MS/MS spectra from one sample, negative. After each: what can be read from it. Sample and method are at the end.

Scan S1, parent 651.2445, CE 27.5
59.014 55 C2H3O2-
121.030 999 C7H5O2-
147.045 49 C9H7O2-
529.206 42
575.265 54
651.244 400 C35H39O12- precursor
Result: Tentative composition C35H39O12-. Estimated probability 0.51.

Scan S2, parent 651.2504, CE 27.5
57.034 47 C3H5O-
59.014 373 C2H3O2-
71.014 194 C3H3O2-
85.030 190 C4H5O2-
89.024 139 C3H5O3-
96.960 155
99.045 33 C5H7O2-
101.024 96 C4H5O3-
103.040 293 C4H7O3-
113.024 45 C5H5O3-
119.035 36 C4H7O4-
135.118 38 C10H15-
179.108 220 C11H15O2-
221.118 65 C13H17O3-
223.097 128 C12H15O4-
265.091 130
289.111 133
427.196 146
471.187 424
472.190 39
607.337 99
651.249 999 C28H43O17- precursor
Result: Tentative composition C28H43O17-. Estimated probability 0.65.

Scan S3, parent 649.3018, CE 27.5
59.014 195 C2H3O2-
121.030 999 C7H5O2-
Result: Likely formula C37H46O10 ([M-H]-, ion C37H45O10-). Likely class: Prenol lipids. Estimated probability 0.72.

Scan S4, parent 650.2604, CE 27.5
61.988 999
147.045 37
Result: Ranked ion formulas (unconfirmed): C35H40NO11- (93% of fragment height).

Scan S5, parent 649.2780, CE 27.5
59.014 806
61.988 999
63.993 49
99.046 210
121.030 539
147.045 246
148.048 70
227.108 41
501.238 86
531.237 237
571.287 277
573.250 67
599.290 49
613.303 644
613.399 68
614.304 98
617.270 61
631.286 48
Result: Losses from the precursor: HCl to 613.303. By mass alone: 99.046 C5H7O2-, 59.014 C2H3O2-.

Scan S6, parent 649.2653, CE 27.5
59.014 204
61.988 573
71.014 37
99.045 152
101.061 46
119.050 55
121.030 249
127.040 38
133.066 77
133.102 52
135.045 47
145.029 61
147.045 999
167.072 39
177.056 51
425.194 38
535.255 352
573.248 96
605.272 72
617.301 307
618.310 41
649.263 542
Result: By mass alone: 133.102 C10H13-, 99.045 C5H7O2-, 59.014 C2H3O2-.

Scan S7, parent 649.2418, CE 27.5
59.014 490 C2H3O2-
61.988 423
69.034 43 C4H5O-
71.014 79 C3H3O2-
83.050 96 C5H7O-
85.030 84 C4H5O2-
99.045 454 C5H7O2-
109.029 46 C6H5O2-
111.045 43 C6H7O2-
121.029 144 C7H5O2-
125.096 41
147.045 686 C9H7O2-
171.081 75 C12H11O-
199.077 47 C13H11O2-
200.085 57
213.092 46 C14H13O2-
215.108 357 C14H15O2-
525.249 66 C30H37O8- loss of C3H5ClO3
569.273 77
605.279 51
613.265 999
614.271 66
Result: Tentative composition C33H42ClO11-. Estimated probability 0.77.

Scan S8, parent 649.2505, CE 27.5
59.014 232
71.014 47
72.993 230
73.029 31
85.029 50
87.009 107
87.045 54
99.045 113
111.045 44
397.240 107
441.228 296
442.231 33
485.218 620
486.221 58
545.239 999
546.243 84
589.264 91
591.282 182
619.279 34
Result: Composition C32H41O14-; not identified further.

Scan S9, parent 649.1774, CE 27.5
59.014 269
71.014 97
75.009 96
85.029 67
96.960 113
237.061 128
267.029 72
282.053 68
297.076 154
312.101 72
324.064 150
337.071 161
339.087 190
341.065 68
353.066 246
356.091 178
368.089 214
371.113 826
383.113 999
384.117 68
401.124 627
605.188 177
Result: Likely formula C30H34O16 ([M-H]-, ion C30H33O16-).

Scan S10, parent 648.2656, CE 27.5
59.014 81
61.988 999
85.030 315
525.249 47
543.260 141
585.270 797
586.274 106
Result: By mass alone: 85.030 C4H5O2-, 59.014 C2H3O2-. Ranked ion formulas (unconfirmed): C36H44NO6P2- (100% of fragment height); C25H47NO16P- (100% of fragment height).

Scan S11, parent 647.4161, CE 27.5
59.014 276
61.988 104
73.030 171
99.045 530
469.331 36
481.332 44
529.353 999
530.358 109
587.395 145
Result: Composition C37H59O9-; not identified further.

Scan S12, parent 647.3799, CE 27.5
59.014 999 C2H3O2-
61.988 218
101.061 57 C5H9O2-
Result: Tentative composition C36H55O10-. Estimated probability 0.52.

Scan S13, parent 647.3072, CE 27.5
59.014 659 C2H3O2-
61.988 278
71.014 81 C3H3O2-
85.029 67 C4H5O2-
99.045 999 C5H7O2-
101.061 92 C5H9O2-
147.045 194 C9H7O2-
295.155 54 C16H23O5-
511.269 106
529.274 54
537.249 235
555.261 404 C31H39O9- loss of C3H8O3
556.262 66
573.270 97 C31H41O10- loss of C3H6O2
579.258 86
587.286 628 C32H43O10- loss of C2H4O2
588.286 60
597.269 303
605.289 66
615.281 674 C33H43O11- loss of CH4O
616.279 84
647.305 532 C34H47O12- precursor
Result: Tentative composition C34H47O12-. Estimated probability 0.85.

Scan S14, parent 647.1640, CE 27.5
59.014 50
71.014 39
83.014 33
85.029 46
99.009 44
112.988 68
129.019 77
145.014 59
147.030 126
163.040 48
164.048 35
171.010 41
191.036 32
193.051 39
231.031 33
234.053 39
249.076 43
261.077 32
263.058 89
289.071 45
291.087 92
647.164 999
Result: By mass alone: 147.030 C5H7O5-, 99.009 C4H3O3-, 85.029 C4H5O2-, 83.014 C4H3O2-, 71.014 C3H3O2-, 59.014 C2H3O2-.

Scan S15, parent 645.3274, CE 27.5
75.009 999 C2H3O3-
Result: Tentative composition C35H49O11-. Estimated probability 0.86.

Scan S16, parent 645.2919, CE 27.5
59.014 999 C2H3O2-
61.988 58
Result: Tentative composition C34H45O12-. Estimated probability 0.56.

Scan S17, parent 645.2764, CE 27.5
57.034 45 C3H5O-
109.066 55 C7H9O-
119.050 148 C8H7O-
123.082 49 C8H11O-
124.053 70
136.053 34
139.076 325 C8H11O2-
151.076 176 C9H11O2-
153.092 35
163.040 159 C9H7O3-
179.108 228 C11H15O2-
191.108 48 C12H15O2-
209.118 109 C12H17O3-
227.129 94 C12H19O4-
271.119 999 C13H19O6-
272.122 46
Result: Tentative composition C30H45O15-. Estimated probability 0.62.

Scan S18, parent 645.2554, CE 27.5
59.014 262 C2H3O2-
61.988 37
71.014 34
85.030 999 C4H5O2-
99.045 84 C5H7O2-
515.223 35
569.238 67
601.266 96 C32H41O11- loss of CO2
645.254 555 C33H41O13- precursor
Result: Likely formula C33H42O13 ([M-H]-, ion C33H41O13-). Estimated probability 0.84.

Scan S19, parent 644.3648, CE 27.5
57.034 37 C3H5O-
59.014 121 C2H3O2-
61.988 62
71.014 58 C3H3O2-
85.029 132 C4H5O2-
99.045 110 C5H7O2-
103.040 226 C4H7O3-
127.113 45 C8H15O-
139.113 112 C9H15O-
169.123 154 C10H17O2-
183.103 56 C10H15O3-
201.113 54
215.128 71
225.113 60 C12H17O4-
244.155 67
265.092 38
509.255 39
527.265 69 C30H39O8- loss of C2H15NO4
569.275 62
571.255 55
613.265 154
644.365 999 C32H54NO12- precursor
Result: Tentative composition C32H54NO12-. Estimated probability 0.65.

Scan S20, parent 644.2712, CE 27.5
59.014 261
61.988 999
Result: By mass alone: 59.014 C2H3O2-. Ranked ion formulas (unconfirmed): C33H42NO12- (83% of fragment height).

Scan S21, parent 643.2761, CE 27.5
59.014 63 C2H3O2-
61.988 72
71.014 22
72.993 28 C2HO3-
79.055 25 C6H7-
85.029 19
87.009 25 C3H3O3-
107.050 21
121.030 578 C7H5O2-
133.014 23
133.102 23
209.118 21
325.180 20
373.202 161 C22H29O5-
459.215 19
477.228 108 C29H33O6- loss of C5H10O6
583.254 70
643.275 999 C34H43O12- precursor
Result: Tentative composition C34H43O12-. Estimated probability 0.74.

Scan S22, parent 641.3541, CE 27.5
59.014 63 C2H3O2-
61.988 53
71.014 36
277.217 999 C18H29O2-
278.221 62
Result: Tentative composition C33H53O12-. Estimated probability 0.60.
Ranked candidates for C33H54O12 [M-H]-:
  CC(C)(O)CCC(OC1OC(CO)C(O)C(O)C1O)C(C)(O)C1CCC2(O)C3=CC(=O)C4CC(O)C(O)CC4(C)C3CCC12C, p=14%
  CC(C)CCC(O)C(C)(O)C1CCC2(O)C3=CC(=O)C4(O)CC(OC5OC(CO)C(O)C(O)C5O)C(O)CC4(C)C3CCC12C, p=6%
  CC(C)(O)CCC(O)C(C)(O)C1CCC2(O)C3=CC(=O)C4CC(OC5OC(CO)C(O)C(O)C5O)C(O)CC4(C)C3CCC12C, p=6%
  other, p=74%

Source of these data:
Species named by the depositors: Melia azedarach
Instrument: Q Exactive
Dataset: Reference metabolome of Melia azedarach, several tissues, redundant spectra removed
